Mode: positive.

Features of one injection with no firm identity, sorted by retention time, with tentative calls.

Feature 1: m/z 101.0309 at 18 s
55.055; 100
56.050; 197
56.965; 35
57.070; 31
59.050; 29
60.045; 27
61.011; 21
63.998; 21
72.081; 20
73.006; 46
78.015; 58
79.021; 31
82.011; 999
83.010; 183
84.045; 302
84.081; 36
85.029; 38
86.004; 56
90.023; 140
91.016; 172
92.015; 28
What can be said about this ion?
Fragments with one fitting formula: 56.050 C3H6N+, 55.055 C4H7+.

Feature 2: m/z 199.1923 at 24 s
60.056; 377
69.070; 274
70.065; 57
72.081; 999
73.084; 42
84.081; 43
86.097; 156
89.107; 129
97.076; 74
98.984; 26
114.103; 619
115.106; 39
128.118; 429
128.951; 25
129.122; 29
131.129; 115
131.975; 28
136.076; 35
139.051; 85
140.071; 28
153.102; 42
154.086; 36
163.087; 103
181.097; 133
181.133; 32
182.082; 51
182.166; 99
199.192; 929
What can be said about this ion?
Tentatively 1-(4-aminobutyl)-2-(3-methylbut-2-enyl)guanidine, CC(C)=CCNC(=N)NCCCCN (C10H22N4, [M+H]+). Class: Organonitrogen compounds. (p = 0.52).
Assigned peaks: 69.070 = C5H9+; 70.065 = C4H8N+; 72.081 = C4H10N+; 84.081 = C5H10N+; 86.097 = C5H12N+; 89.107 = C4H13N2+; 97.076 = C5H9N2+; 114.103 = C5H12N3+ (loss of C5H11N); 128.118 = C6H14N3+ (loss of C4H9N); 131.129 = C5H15N4+ (loss of C5H8); 182.166 = C10H20N3+ (loss of NH3); 199.192 = precursor
Possible structures for C10H22N4 [M+H]+ (probability): 1-(4-aminobutyl)-2-(3-methylbut-2-enyl)guanidine, CC(C)=CCNC(=N)NCCCCN (0.52); C=CC(C)(C)NC(=N)NCCCCN (in silico) (0.04); not listed (0.44)

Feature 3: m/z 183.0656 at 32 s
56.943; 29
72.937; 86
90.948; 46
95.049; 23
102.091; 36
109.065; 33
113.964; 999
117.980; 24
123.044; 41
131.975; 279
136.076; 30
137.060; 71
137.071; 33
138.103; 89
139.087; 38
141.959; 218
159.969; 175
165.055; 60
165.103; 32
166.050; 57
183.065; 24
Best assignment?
C9H11O4+; most likely C9H10O4 as [M+H]+. No structure assigned. Some main peaks are unassigned, so the spectrum may be mixed.

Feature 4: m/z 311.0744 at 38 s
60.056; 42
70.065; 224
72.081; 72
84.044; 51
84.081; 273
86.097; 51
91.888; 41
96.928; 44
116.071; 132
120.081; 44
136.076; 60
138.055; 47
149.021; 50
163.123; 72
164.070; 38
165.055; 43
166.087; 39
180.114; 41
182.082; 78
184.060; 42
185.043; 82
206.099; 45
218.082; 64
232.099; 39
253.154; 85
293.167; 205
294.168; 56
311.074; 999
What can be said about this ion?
Precursor loses C6H10O5 to 149.021. Fragments with one fitting formula: 138.055 C7H8NO2+, 136.076 C8H10NO+, 120.081 C8H10N+, 116.071 C5H10NO2+, 86.097 C5H12N+, 84.081 C5H10N+, 84.044 C4H6NO+, 72.081 C4H10N+, 70.065 C4H8N+. Often a marker: 136.076 (tyrosine immonium), 120.081 (phenylalanine immonium), 86.097 (leucine or isoleucine immonium); isomers are possible.

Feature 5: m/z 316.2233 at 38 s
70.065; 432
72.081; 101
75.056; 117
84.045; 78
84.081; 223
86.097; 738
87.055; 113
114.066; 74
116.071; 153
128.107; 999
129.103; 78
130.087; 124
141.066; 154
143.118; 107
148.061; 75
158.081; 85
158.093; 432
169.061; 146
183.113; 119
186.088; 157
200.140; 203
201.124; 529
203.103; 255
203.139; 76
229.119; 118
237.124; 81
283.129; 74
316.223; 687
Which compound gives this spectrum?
C15H30N3O4+; most likely C15H29N3O4 as [M+H]+. No structure assigned. (p = 0.87).
Assigned peaks: 70.065 = C4H8N+; 72.081 = C4H10N+; 75.056 = C2H7N2O+; 84.045 = C4H6NO+; 84.081 = C5H10N+; 86.097 = C5H12N+; 87.055 = C3H7N2O+; 114.066 = C4H8N3O+; 116.071 = C5H10NO2+; 128.107 = C7H14NO+; 129.103 = C6H13N2O+; 130.087 = C6H12NO2+; 141.066 = C6H9N2O2+; 143.118 = C7H15N2O+; 148.061 = C5H10NO4+; 158.081 = C7H12NO3+; 158.093 = C6H12N3O2+; 169.061 = C7H9N2O3+; 183.113 = C9H15N2O2+; 186.088 = C7H12N3O3+; 200.140 = C9H18N3O2+; 201.124 = C9H17N2O3+; 203.103 = C8H15N2O4+; 203.139 = C9H19N2O3+; 229.119 = C10H17N2O4+ (loss of C5H13N); 316.223 = precursor
Possible structures for C15H29N3O4 [M+H]+ (probability): CCCC(=O)NCCCNCCCCNC(=O)CCC(=O)O (in silico) (0.10); CC(C)C(=O)NCCCNCCCCNC(=O)CCC(=O)O (in silico) (0.05); not listed (0.85)

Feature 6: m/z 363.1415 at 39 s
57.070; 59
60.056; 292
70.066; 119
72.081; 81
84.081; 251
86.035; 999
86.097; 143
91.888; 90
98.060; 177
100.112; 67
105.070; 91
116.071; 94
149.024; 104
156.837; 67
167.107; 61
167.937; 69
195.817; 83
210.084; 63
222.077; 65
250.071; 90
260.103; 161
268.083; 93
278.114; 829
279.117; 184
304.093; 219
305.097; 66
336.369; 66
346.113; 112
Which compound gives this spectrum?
Fragments with one fitting formula: 116.071 C5H10NO2+, 105.070 C8H9+, 100.112 C6H14N+, 98.060 C5H8NO+, 86.097 C5H12N+, 84.081 C5H10N+, 72.081 C4H10N+, 70.066 C4H8N+, 57.070 C4H9+. Often a marker: 84.081 (lysine or pipecolate immonium); isomers are possible.

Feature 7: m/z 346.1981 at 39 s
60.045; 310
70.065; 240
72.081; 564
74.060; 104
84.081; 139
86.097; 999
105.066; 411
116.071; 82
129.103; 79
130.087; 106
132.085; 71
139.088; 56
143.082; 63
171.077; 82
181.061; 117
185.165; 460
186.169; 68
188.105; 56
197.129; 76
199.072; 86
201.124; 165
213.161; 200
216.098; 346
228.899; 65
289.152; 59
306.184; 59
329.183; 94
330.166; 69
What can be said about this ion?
C15H28N3O6+; most likely C15H27N3O6 as [M+H]+. No structure assigned. (p = 0.96).
Assigned peaks: 60.045 = C2H6NO+; 70.065 = C4H8N+; 72.081 = C4H10N+; 74.060 = C3H8NO+; 84.081 = C5H10N+; 86.097 = C5H12N+; 105.066 = C3H9N2O2+; 116.071 = C5H10NO2+; 129.103 = C6H13N2O+; 130.087 = C6H12NO2+; 143.082 = C6H11N2O2+; 171.077 = C7H11N2O3+; 181.061 = C8H9N2O3+; 185.165 = C10H21N2O+; 197.129 = C10H17N2O2+; 199.072 = C8H11N2O4+; 201.124 = C9H17N2O3+; 213.161 = C11H21N2O2+; 216.098 = C8H14N3O4+; 330.166 = C14H24N3O6+ (loss of CH4)
Possible structures for C15H27N3O6 [M+H]+ (probability): Val-Leu-Asp, CC(C)CC(NC(=O)C(N)C(C)C)C(=O)NC(CC(=O)O)C(=O)O (0.11); Val-Ile-Asp, CCC(C)C(NC(=O)C(N)C(C)C)C(=O)NC(CC(=O)O)C(=O)O (0.05); Leu-Val-Asp, CC(C)CC(N)C(=O)NC(C(=O)NC(CC(=O)O)C(=O)O)C(C)C (0.03); not listed (0.81)

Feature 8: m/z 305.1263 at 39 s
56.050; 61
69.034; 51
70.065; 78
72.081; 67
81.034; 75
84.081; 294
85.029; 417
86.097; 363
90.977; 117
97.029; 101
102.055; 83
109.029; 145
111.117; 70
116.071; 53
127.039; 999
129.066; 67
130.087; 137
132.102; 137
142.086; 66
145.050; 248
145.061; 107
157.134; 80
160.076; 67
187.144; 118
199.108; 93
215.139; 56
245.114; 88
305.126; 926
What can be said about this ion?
Fragments with one fitting formula: 145.061 C5H9N2O3+, 145.050 C6H9O4+, 142.086 C7H12NO2+, 132.102 C6H14NO2+, 130.087 C6H12NO2+, 129.066 C5H9N2O2+, 127.039 C6H7O3+, 116.071 C5H10NO2+, 111.117 C8H15+, 109.029 C6H5O2+, 102.055 C4H8NO2+, 97.029 C5H5O2+, 86.097 C5H12N+, 85.029 C4H5O2+, 84.081 C5H10N+, 81.034 C5H5O+, 72.081 C4H10N+, 70.065 C4H8N+, 69.034 C4H5O+, 56.050 C3H6N+. Often a marker: 86.097 (leucine or isoleucine immonium), 84.081 (lysine or pipecolate immonium); isomers are possible. Formula candidates: C12H22N2O5P+ (score 0.33, explains 96%).

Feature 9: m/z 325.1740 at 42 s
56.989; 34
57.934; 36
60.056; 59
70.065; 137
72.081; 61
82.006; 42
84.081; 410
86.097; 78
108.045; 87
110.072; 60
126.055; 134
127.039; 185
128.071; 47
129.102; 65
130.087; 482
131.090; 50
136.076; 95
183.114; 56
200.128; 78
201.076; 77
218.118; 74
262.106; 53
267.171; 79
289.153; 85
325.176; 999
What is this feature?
Precursor loses 2 H2O to 289.153. Fragments with one fitting formula: 130.087 C6H12NO2+, 129.102 C6H13N2O+, 128.071 C6H10NO2+, 127.039 C6H7O3+, 126.055 C6H8NO2+, 110.072 C5H8N3+, 108.045 C6H6NO+, 86.097 C5H12N+, 84.081 C5H10N+, 72.081 C4H10N+, 70.065 C4H8N+. Often a marker: 86.097 (leucine or isoleucine immonium), 84.081 (lysine or pipecolate immonium), 70.065 (proline immonium); isomers are possible.

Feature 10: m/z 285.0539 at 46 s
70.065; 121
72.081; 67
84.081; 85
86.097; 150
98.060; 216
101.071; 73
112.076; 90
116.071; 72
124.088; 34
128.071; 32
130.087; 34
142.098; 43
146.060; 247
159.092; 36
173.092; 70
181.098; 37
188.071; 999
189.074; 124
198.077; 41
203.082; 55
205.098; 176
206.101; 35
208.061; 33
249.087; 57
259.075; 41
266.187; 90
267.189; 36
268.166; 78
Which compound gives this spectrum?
Likely 3-(1H-indol-3-yl)-2-(sulfoamino)propanoic acid, O=C(O)C(Cc1c[nH]c2ccccc12)NS(=O)(=O)O (C11H12N2O5S, [M+H]+). (p = 0.70).
Assigned peaks: 70.065 = C4H8N+; 84.081 = C5H10N+; 98.060 = C5H8NO+; 101.071 = C4H9N2O+; 112.076 = C6H10NO+; 116.071 = C5H10NO2+; 146.060 = C9H8NO+; 188.071 = C11H10NO2+ (piece *C(Cc1c[nH]c2ccccc12)C(=O)O); 198.077 = C9H12NO4+ (loss of C2HNOS); 203.082 = C11H11N2O2+ (piece *NC(Cc1c[nH]c2ccccc12)C(=O)O); 205.098 = C11H13N2O2+ (piece *NC(Cc1c[nH]c2ccccc12)C(=O)O)
Possible structures for C11H12N2O5S [M+H]+ (probability): 3-(1H-indol-3-yl)-2-(sulfoamino)propanoic acid, O=C(O)C(Cc1c[nH]c2ccccc12)NS(=O)(=O)O (0.70); not listed (0.30)

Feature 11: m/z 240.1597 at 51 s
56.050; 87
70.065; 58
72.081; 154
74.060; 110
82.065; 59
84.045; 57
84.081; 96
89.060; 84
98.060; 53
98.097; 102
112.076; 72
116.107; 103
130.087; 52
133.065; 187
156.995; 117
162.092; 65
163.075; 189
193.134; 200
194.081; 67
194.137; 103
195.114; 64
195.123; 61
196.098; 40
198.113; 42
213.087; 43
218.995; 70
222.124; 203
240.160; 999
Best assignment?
C13H22NO3+; most likely C13H21NO3 as [M+H]+. No structure assigned. This scan alone may not settle the call. (p = 0.90).
Assigned peaks: 56.050 = C3H6N+; 70.065 = C4H8N+; 72.081 = C4H10N+; 74.060 = C3H8NO+; 82.065 = C5H8N+; 84.045 = C4H6NO+; 84.081 = C5H10N+; 98.060 = C5H8NO+; 98.097 = C6H12N+; 112.076 = C6H10NO+; 116.107 = C6H14NO+; 130.087 = C6H12NO2+; 162.092 = C10H12NO+ (loss of C3H10O2); 163.075 = C10H11O2+ (loss of C3H11NO); 196.098 = C10H14NO3+ (loss of C3H8); 198.113 = C10H16NO3+ (loss of C3H6); 240.160 = precursor
Possible structures for C13H21NO3 [M+H]+ (probability): 4-[2-(tert-butylamino)-1-hydroxypropyl]benzene-1,2-diol, CC(NC(C)(C)C)C(O)c1ccc(O)c(O)c1 (0.21); Cc1c(C(O)CNC(C)(C)C)ccc(O)c1O (0.03); Salbutamol, CC(C)(C)NCC(O)c1ccc(O)c(CO)c1 (0.03); not listed (0.73)

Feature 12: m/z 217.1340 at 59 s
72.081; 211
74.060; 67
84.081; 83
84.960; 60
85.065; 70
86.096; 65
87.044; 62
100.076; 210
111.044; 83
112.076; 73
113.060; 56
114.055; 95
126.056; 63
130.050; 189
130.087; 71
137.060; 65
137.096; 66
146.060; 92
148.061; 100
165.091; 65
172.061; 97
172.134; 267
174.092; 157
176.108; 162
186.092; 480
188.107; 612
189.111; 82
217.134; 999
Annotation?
Best ion formula, uncertain: C13H17N2O+. (p = 0.68).
Assigned peaks: 72.081 = C4H10N+; 74.060 = C3H8NO+; 84.081 = C5H10N+; 85.065 = C5H9O+; 86.096 = C5H12N+; 100.076 = C5H10NO+; 112.076 = C6H10NO+; 137.096 = C9H13O+ (loss of C4H4N2); 146.060 = C9H8NO+ (loss of C4H9N); 174.092 = C11H12NO+ (loss of C2H5N); 176.108 = C11H14NO+ (loss of C2H3N); 186.092 = C12H12NO+ (loss of CH5N); 188.107 = C12H14NO+ (loss of CH3N); 217.134 = precursor
Possible structures for C13H16N2O [M+H]+ (probability): Oxantel, CN1CCCN=C1C=Cc1cccc(O)c1 (0.12); not listed (0.88)

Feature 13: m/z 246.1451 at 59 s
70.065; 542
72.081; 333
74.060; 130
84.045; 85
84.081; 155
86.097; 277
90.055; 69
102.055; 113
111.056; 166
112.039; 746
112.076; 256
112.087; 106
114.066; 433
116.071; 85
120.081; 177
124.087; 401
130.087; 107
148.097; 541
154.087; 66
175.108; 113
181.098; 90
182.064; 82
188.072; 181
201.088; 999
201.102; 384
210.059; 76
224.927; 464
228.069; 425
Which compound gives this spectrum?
Best ion formula, uncertain: C10H20N3O4+. (p = 0.66).
Assigned peaks: 70.065 = C4H8N+; 72.081 = C4H10N+; 74.060 = C3H8NO+; 84.045 = C4H6NO+; 84.081 = C5H10N+; 86.097 = C5H12N+; 90.055 = C3H8NO2+; 102.055 = C4H8NO2+; 111.056 = C5H7N2O+; 112.039 = C5H6NO2+; 112.076 = C6H10NO+; 112.087 = C5H10N3+; 114.066 = C4H8N3O+; 120.081 = C8H10N+; 124.087 = C6H10N3+; 130.087 = C6H12NO2+; 148.097 = C6H14NO3+ (loss of C4H6N2O); 154.087 = C8H12NO2+ (loss of C2H8N2O2); 175.108 = C7H15N2O3+ (loss of C3H5NO); 201.088 = C8H13N2O4+ (loss of C2H7N)

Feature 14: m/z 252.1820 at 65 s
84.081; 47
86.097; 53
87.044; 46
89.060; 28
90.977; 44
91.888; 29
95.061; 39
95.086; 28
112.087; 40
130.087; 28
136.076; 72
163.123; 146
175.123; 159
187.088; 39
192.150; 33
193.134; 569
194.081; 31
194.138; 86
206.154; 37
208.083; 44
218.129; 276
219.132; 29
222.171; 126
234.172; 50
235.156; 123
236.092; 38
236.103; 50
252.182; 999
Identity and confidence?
Best ion formula, uncertain: C12H22N5O+. (p = 0.68).
Assigned peaks: 84.081 = C5H10N+; 86.097 = C5H12N+; 95.061 = C5H7N2+; 95.086 = C7H11+; 112.087 = C5H10N3+; 136.076 = C8H10NO+; 163.123 = C10H15N2+ (loss of C2H7N3O); 175.123 = C11H15N2+ (loss of CH7N3O); 192.150 = C11H18N3+ (loss of CH4N2O); 193.134 = C11H17N2O+ (loss of CH5N3); 222.171 = C11H20N5+ (loss of CH2O); 234.172 = C12H20N5+ (loss of H2O); 235.156 = C12H19N4O+ (loss of NH3); 252.182 = precursor
Possible structures for C12H21N5O [M+H]+ (probability): Arglecin, CC(C)Cc1ncc(CCCNC(=N)N)[nH]c1=O (0.26); CC(C)C1C(=O)C(CCCNC(=N)N)=NC=C1N (0.13); not listed (0.61)

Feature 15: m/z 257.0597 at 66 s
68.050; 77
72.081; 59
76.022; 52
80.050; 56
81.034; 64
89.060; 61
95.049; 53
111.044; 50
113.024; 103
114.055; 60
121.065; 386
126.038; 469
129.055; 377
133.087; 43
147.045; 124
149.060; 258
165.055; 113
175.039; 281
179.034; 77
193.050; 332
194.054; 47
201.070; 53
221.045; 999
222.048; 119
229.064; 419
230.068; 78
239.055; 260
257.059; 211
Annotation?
Precursor loses CO to 229.064. Fragments with one fitting formula: 129.055 C6H9O3+, 121.065 C8H9O+, 114.055 C5H8NO2+, 113.024 C5H5O3+, 111.044 C6H7O2+, 95.049 C6H7O+, 89.060 C4H9O2+, 81.034 C5H5O+, 80.050 C5H6N+, 72.081 C4H10N+, 68.050 C4H6N+.
